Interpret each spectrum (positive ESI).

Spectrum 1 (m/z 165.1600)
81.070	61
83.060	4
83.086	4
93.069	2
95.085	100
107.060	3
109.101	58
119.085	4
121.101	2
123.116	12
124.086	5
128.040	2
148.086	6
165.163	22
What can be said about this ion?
No formula scored well. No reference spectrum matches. Elutes at 9.3 min.

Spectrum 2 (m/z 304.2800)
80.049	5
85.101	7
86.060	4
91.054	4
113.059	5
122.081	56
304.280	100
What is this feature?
Small ions: 91.054 C7H7+, 86.060 C4H8NO+, 85.101 C6H13+, 80.049 C5H6N+. No formula scored well. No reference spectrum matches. Elutes at 9.3 min.

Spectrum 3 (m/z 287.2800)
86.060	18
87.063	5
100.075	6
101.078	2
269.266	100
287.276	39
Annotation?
Small ions: 100.075 C5H10NO+, 86.060 C4H8NO+. No formula scored well. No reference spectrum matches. Elutes at 9.4 min.

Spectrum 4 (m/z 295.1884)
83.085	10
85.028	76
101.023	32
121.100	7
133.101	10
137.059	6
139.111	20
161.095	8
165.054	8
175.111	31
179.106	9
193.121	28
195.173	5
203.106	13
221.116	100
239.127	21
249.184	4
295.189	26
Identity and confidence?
Ion C17H27O4+, likely [M+H]+ of C17H26O4; structure open. Confidence 0.88. Elutes at 9.6 min.
Peak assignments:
m/z 295.189 C17H27O4+ precursor
m/z 249.184 C16H25O2+ loss of CH2O2
m/z 239.127 C13H19O4+ loss of C4H8
m/z 221.116 C13H17O3+ loss of C4H10O
m/z 195.173 C13H23O+
m/z 193.121 C12H17O2+
m/z 179.106 C11H15O2+
m/z 175.111 C12H15O+
m/z 165.054 C9H9O3+
m/z 161.095 C11H13O+
m/z 139.111 C9H15O+
m/z 137.059 C8H9O2+
m/z 133.101 C10H13+
m/z 121.100 C9H13+
m/z 101.023 C4H5O3+
m/z 85.028 C4H5O2+
m/z 83.085 C6H11+

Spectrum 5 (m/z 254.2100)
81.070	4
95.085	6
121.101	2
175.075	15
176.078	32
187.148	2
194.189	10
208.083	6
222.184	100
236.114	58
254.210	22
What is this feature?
The ion is C15H28NO2+. This scan alone may not settle the call. Confidence 0.97. Elutes at 9.7 min.
Peak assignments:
m/z 254.210 C15H28NO2+ precursor
m/z 222.184 C14H24NO+ loss of CH4O
m/z 194.189 C13H24N+ loss of C2H4O2
m/z 95.085 C7H11+
m/z 81.070 C6H9+

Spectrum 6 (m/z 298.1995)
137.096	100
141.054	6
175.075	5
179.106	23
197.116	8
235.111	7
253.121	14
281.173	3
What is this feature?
Ion C16H28NO4+, likely [M+NH4]+ of C16H24O4; structure open. Confidence 0.88. Elutes at 9.8 min.
Peak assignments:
m/z 197.116 C11H17O3+
m/z 179.106 C11H15O2+
m/z 141.054 C7H9O3+
m/z 137.096 C9H13O+

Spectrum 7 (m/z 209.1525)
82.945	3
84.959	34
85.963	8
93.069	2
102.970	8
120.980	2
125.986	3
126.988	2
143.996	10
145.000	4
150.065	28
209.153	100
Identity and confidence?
Ion formula probably C13H21O2+. Possibly formed in the source. Elutes at 9.8 min.

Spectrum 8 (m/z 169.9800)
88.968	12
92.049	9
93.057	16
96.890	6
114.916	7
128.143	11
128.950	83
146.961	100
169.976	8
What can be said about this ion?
Reads as inorganic or metal-containing ion. Confidence 0.80. Elutes at 9.9 min.

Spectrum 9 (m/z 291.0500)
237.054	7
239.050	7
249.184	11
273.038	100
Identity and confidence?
Ion formula probably C14H11O7+. Confidence 0.66. Elutes at 9.9 min.
Peak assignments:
m/z 273.038 C14H9O6+ loss of H2O

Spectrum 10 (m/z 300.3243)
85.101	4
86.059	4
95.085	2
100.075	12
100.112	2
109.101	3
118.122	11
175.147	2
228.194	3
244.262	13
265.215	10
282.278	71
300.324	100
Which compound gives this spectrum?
Ion formula probably C19H42NO+. Elutes at 9.9 min.

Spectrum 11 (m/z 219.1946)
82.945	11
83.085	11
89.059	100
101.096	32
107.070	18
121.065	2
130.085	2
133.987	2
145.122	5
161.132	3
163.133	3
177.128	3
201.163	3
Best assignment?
Likely 1-[2-(2-butoxyethoxy)ethoxy]butane, CCCCOCCOCCOCCCC (C12H26O3, [M+H]+). Class: Organooxygen compounds. Confidence 0.71. Elutes at 9.9 min.
Structure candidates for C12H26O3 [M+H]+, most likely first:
71% 1-[2-(2-butoxyethoxy)ethoxy]butane, CCCCOCCOCCOCCCC
29% other
Peak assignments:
m/z 145.122 C8H17O2+ from *CCOCCOCCCC
m/z 107.070 C4H11O3+
m/z 101.096 C6H13O+ from *CCOCCCC
m/z 83.085 C6H11+

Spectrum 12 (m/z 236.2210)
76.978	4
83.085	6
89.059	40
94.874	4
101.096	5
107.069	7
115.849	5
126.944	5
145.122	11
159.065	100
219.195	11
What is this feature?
The ion is C12H30NO3+. This ion alone may not settle the call. Some main peaks are unassigned, so the spectrum may be mixed. Elutes at 9.9 min.

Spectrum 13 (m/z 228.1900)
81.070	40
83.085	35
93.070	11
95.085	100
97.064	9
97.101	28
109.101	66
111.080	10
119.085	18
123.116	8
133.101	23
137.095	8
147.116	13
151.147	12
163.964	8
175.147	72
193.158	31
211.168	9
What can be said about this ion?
No formula scored well. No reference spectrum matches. Elutes at 9.9 min.

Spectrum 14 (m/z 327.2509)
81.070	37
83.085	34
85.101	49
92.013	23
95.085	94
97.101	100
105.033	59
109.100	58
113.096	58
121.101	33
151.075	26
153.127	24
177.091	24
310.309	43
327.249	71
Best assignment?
Ion formula probably C19H35O4+. Confidence 0.81. Elutes at 10.0 min.
Peak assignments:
m/z 327.249 C19H35O4+ precursor
m/z 177.091 C11H13O2+
m/z 153.127 C10H17O+
m/z 151.075 C9H11O2+
m/z 121.101 C9H13+
m/z 113.096 C7H13O+
m/z 109.100 C8H13+
m/z 105.033 C7H5O+
m/z 97.101 C7H13+
m/z 95.085 C7H11+
m/z 85.101 C6H13+
m/z 83.085 C6H11+
m/z 81.070 C6H9+

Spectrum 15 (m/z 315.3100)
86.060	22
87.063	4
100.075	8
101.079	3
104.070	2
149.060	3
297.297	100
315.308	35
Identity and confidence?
Small ions: 100.075 C5H10NO+, 86.060 C4H8NO+. No formula scored well. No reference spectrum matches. Elutes at 10.0 min.

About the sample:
Source given for the study: environmental samples
Instrument: Q Exactive
Material: soil dissolved organic matter
Extract: solid phase extraction (PPL), methanol
Method: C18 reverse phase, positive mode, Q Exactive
Data set: Soil DOM
MassIVE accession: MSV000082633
